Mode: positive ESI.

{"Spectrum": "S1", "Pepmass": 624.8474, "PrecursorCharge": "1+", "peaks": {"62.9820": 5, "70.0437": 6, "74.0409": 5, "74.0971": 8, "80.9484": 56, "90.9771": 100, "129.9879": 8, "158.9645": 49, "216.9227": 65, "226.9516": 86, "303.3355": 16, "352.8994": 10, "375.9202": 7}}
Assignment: Likely inorganic or metal-containing ion. It comes off at 765 s.

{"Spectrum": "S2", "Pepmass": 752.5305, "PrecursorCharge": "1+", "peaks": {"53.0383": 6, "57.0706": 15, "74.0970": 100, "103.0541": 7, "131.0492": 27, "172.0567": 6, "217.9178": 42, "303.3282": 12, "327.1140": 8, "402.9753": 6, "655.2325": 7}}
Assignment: Low-mass fragments fit 131.0492 C9H7O+, 103.0541 C8H7+, 74.0970 C4H12N+, 53.0383 C4H5+. It comes off at 663 s.

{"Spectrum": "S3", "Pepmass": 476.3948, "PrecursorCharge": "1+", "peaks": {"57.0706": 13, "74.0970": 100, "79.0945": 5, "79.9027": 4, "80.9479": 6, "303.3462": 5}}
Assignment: Low-mass fragments fit 74.0970 C4H12N+. Candidate ion formulas, none certain: C26H54NO6+ (score 0.43, explains 44%). It comes off at 590 s.

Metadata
Source given for the study: environmental samples
Acquired on: Q Exactive
Method: LC-MS/MS positive mode, Q Exactive
Setting: shipboard incubation experiment
Material: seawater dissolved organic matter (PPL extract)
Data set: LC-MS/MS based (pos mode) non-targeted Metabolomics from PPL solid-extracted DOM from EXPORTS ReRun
Keywords: dom, EXPORTS, Marine Metabolomics
Accession: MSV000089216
